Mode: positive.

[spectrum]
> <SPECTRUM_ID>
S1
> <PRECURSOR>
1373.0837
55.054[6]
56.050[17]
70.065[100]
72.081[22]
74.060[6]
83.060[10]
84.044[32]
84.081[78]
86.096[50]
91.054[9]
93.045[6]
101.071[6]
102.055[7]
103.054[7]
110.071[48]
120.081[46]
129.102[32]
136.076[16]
Fragments with one fitting formula: 136.076 C8H10NO+, 129.102 C6H13N2O+, 120.081 C8H10N+, 110.071 C5H8N3+, 103.054 C8H7+, 102.055 C4H8NO2+, 101.071 C4H9N2O+, 93.045 C5H5N2+, 91.054 C7H7+, 86.096 C5H12N+, 84.081 C5H10N+, 84.044 C4H6NO+, 83.060 C4H7N2+, 74.060 C3H8NO+, 72.081 C4H10N+, 70.065 C4H8N+, 56.050 C3H6N+, 55.054 C4H7+. RT = 5.4 min

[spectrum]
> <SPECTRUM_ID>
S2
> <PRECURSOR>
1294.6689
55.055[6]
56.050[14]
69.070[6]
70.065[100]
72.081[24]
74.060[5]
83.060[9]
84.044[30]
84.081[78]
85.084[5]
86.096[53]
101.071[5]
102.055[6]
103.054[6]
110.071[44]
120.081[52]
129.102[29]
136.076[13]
Fragments with one fitting formula: 136.076 C8H10NO+, 129.102 C6H13N2O+, 120.081 C8H10N+, 110.071 C5H8N3+, 103.054 C8H7+, 102.055 C4H8NO2+, 101.071 C4H9N2O+, 86.096 C5H12N+, 84.081 C5H10N+, 84.044 C4H6NO+, 83.060 C4H7N2+, 74.060 C3H8NO+, 72.081 C4H10N+, 70.065 C4H8N+, 69.070 C5H9+, 56.050 C3H6N+, 55.055 C4H7+. RT = 5.3 min

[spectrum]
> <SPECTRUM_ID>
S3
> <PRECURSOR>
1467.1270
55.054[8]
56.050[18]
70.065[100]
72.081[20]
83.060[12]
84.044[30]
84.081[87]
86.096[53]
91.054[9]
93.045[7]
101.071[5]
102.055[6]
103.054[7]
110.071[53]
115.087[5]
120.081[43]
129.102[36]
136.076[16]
Fragments with one fitting formula: 136.076 C8H10NO+, 129.102 C6H13N2O+, 120.081 C8H10N+, 115.087 C5H11N2O+, 110.071 C5H8N3+, 103.054 C8H7+, 102.055 C4H8NO2+, 101.071 C4H9N2O+, 93.045 C5H5N2+, 91.054 C7H7+, 86.096 C5H12N+, 84.081 C5H10N+, 84.044 C4H6NO+, 83.060 C4H7N2+, 72.081 C4H10N+, 70.065 C4H8N+, 56.050 C3H6N+, 55.054 C4H7+. RT = 5.3 min

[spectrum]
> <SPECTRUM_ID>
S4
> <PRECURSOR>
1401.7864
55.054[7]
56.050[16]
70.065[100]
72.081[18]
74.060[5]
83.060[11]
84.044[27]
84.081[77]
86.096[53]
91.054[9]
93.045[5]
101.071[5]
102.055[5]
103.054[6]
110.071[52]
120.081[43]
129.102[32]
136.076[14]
Fragments with one fitting formula: 136.076 C8H10NO+, 129.102 C6H13N2O+, 120.081 C8H10N+, 110.071 C5H8N3+, 103.054 C8H7+, 102.055 C4H8NO2+, 93.045 C5H5N2+, 91.054 C7H7+, 86.096 C5H12N+, 84.081 C5H10N+, 84.044 C4H6NO+, 83.060 C4H7N2+, 74.060 C3H8NO+, 72.081 C4H10N+, 70.065 C4H8N+, 56.050 C3H6N+, 55.054 C4H7+. RT = 5.3 min

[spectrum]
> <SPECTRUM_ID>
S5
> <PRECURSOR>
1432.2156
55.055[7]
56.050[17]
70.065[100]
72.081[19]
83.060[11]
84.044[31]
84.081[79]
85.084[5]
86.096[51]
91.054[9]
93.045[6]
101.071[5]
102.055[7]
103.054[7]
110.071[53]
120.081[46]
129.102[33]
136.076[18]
Fragments with one fitting formula: 136.076 C8H10NO+, 129.102 C6H13N2O+, 120.081 C8H10N+, 110.071 C5H8N3+, 103.054 C8H7+, 102.055 C4H8NO2+, 101.071 C4H9N2O+, 93.045 C5H5N2+, 91.054 C7H7+, 86.096 C5H12N+, 84.081 C5H10N+, 84.044 C4H6NO+, 83.060 C4H7N2+, 72.081 C4H10N+, 70.065 C4H8N+, 56.050 C3H6N+, 55.055 C4H7+. RT = 5.3 min

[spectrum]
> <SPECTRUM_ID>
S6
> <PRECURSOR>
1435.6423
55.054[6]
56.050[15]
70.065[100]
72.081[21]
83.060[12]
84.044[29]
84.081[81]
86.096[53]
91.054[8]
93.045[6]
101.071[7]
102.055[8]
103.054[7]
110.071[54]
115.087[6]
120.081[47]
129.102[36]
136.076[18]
Fragments with one fitting formula: 136.076 C8H10NO+, 129.102 C6H13N2O+, 120.081 C8H10N+, 115.087 C5H11N2O+, 110.071 C5H8N3+, 103.054 C8H7+, 102.055 C4H8NO2+, 101.071 C4H9N2O+, 93.045 C5H5N2+, 91.054 C7H7+, 86.096 C5H12N+, 84.081 C5H10N+, 84.044 C4H6NO+, 83.060 C4H7N2+, 72.081 C4H10N+, 70.065 C4H8N+, 56.050 C3H6N+, 55.054 C4H7+. RT = 5.4 min

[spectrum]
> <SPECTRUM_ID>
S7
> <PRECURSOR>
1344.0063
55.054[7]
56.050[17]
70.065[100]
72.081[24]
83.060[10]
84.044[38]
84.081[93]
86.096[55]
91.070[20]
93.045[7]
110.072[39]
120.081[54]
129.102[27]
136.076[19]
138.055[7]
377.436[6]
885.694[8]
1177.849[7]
Fragments with one fitting formula: 138.055 C7H8NO2+, 136.076 C8H10NO+, 129.102 C6H13N2O+, 120.081 C8H10N+, 110.072 C5H8N3+, 93.045 C5H5N2+, 86.096 C5H12N+, 84.081 C5H10N+, 84.044 C4H6NO+, 83.060 C4H7N2+, 72.081 C4H10N+, 70.065 C4H8N+, 56.050 C3H6N+, 55.054 C4H7+. RT = 5.4 min

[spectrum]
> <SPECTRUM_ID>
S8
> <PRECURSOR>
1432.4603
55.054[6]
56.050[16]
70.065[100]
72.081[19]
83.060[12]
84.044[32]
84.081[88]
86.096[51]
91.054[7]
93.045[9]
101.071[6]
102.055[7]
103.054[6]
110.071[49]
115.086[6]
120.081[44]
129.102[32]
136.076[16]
Fragments with one fitting formula: 136.076 C8H10NO+, 129.102 C6H13N2O+, 120.081 C8H10N+, 115.086 C5H11N2O+, 110.071 C5H8N3+, 103.054 C8H7+, 102.055 C4H8NO2+, 101.071 C4H9N2O+, 93.045 C5H5N2+, 91.054 C7H7+, 86.096 C5H12N+, 84.081 C5H10N+, 84.044 C4H6NO+, 83.060 C4H7N2+, 72.081 C4H10N+, 70.065 C4H8N+, 56.050 C3H6N+, 55.054 C4H7+. RT = 5.4 min

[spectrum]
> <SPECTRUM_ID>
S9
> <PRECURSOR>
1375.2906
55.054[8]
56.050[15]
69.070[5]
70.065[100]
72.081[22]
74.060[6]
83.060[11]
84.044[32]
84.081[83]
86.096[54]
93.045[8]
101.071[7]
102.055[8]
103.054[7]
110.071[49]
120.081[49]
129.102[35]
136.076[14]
Fragments with one fitting formula: 136.076 C8H10NO+, 129.102 C6H13N2O+, 120.081 C8H10N+, 110.071 C5H8N3+, 103.054 C8H7+, 102.055 C4H8NO2+, 101.071 C4H9N2O+, 93.045 C5H5N2+, 86.096 C5H12N+, 84.081 C5H10N+, 84.044 C4H6NO+, 83.060 C4H7N2+, 74.060 C3H8NO+, 72.081 C4H10N+, 70.065 C4H8N+, 69.070 C5H9+, 56.050 C3H6N+, 55.054 C4H7+. RT = 5.3 min

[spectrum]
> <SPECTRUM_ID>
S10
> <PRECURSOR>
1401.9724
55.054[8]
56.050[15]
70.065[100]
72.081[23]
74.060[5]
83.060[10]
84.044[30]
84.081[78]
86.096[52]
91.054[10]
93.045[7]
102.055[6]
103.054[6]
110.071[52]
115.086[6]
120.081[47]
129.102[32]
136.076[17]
Fragments with one fitting formula: 136.076 C8H10NO+, 129.102 C6H13N2O+, 120.081 C8H10N+, 115.086 C5H11N2O+, 110.071 C5H8N3+, 103.054 C8H7+, 102.055 C4H8NO2+, 93.045 C5H5N2+, 91.054 C7H7+, 86.096 C5H12N+, 84.081 C5H10N+, 84.044 C4H6NO+, 83.060 C4H7N2+, 74.060 C3H8NO+, 72.081 C4H10N+, 70.065 C4H8N+, 56.050 C3H6N+, 55.054 C4H7+. RT = 5.4 min

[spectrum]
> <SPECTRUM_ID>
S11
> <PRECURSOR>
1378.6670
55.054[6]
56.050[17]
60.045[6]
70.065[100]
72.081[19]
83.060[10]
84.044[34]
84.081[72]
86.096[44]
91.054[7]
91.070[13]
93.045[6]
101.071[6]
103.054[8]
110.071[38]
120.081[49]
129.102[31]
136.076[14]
Fragments with one fitting formula: 129.102 C6H13N2O+, 120.081 C8H10N+, 110.071 C5H8N3+, 103.054 C8H7+, 101.071 C4H9N2O+, 93.045 C5H5N2+, 91.054 C7H7+, 86.096 C5H12N+, 84.081 C5H10N+, 84.044 C4H6NO+, 83.060 C4H7N2+, 72.081 C4H10N+, 70.065 C4H8N+, 60.045 C2H6NO+, 56.050 C3H6N+, 55.054 C4H7+. RT = 5.3 min

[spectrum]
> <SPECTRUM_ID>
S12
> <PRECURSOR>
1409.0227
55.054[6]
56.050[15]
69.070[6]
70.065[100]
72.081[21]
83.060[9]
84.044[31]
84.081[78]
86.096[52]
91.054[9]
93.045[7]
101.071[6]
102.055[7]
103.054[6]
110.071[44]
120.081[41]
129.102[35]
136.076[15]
Fragments with one fitting formula: 136.076 C8H10NO+, 129.102 C6H13N2O+, 120.081 C8H10N+, 110.071 C5H8N3+, 103.054 C8H7+, 102.055 C4H8NO2+, 101.071 C4H9N2O+, 93.045 C5H5N2+, 91.054 C7H7+, 86.096 C5H12N+, 84.081 C5H10N+, 84.044 C4H6NO+, 83.060 C4H7N2+, 72.081 C4H10N+, 70.065 C4H8N+, 69.070 C5H9+, 56.050 C3H6N+, 55.054 C4H7+. RT = 5.3 min

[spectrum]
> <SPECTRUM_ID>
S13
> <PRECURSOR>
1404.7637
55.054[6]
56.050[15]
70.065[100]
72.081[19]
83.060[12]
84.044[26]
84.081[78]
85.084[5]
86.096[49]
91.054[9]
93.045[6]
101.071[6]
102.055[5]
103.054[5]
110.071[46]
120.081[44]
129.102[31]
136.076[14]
Fragments with one fitting formula: 136.076 C8H10NO+, 129.102 C6H13N2O+, 120.081 C8H10N+, 110.071 C5H8N3+, 103.054 C8H7+, 102.055 C4H8NO2+, 101.071 C4H9N2O+, 93.045 C5H5N2+, 91.054 C7H7+, 86.096 C5H12N+, 84.081 C5H10N+, 84.044 C4H6NO+, 83.060 C4H7N2+, 72.081 C4H10N+, 70.065 C4H8N+, 56.050 C3H6N+, 55.054 C4H7+. RT = 5.4 min

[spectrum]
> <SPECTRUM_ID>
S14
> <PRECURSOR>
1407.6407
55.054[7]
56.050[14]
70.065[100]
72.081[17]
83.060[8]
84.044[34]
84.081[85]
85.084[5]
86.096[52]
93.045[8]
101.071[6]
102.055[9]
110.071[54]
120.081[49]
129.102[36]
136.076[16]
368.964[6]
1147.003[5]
Fragments with one fitting formula: 136.076 C8H10NO+, 129.102 C6H13N2O+, 120.081 C8H10N+, 110.071 C5H8N3+, 102.055 C4H8NO2+, 101.071 C4H9N2O+, 93.045 C5H5N2+, 86.096 C5H12N+, 84.081 C5H10N+, 84.044 C4H6NO+, 83.060 C4H7N2+, 72.081 C4H10N+, 70.065 C4H8N+, 56.050 C3H6N+, 55.054 C4H7+. RT = 5.4 min

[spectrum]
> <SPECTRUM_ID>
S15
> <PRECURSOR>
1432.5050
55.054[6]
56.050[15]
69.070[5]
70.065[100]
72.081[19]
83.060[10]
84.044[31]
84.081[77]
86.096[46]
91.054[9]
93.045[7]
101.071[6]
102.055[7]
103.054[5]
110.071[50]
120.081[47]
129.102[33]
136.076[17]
Fragments with one fitting formula: 136.076 C8H10NO+, 129.102 C6H13N2O+, 120.081 C8H10N+, 110.071 C5H8N3+, 103.054 C8H7+, 102.055 C4H8NO2+, 101.071 C4H9N2O+, 93.045 C5H5N2+, 91.054 C7H7+, 86.096 C5H12N+, 84.081 C5H10N+, 84.044 C4H6NO+, 83.060 C4H7N2+, 72.081 C4H10N+, 70.065 C4H8N+, 69.070 C5H9+, 56.050 C3H6N+, 55.054 C4H7+. RT = 5.3 min

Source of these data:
Source: Mus musculus
MS platform: Q Exactive
Preparation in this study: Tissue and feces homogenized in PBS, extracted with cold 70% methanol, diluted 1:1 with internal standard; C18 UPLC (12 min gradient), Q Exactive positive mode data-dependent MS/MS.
Extract: 70% methanol
Material: blood serum
Study: BAAT knockout mouse metabolome
Keywords: Mouse, bile acid, BAAT
Repository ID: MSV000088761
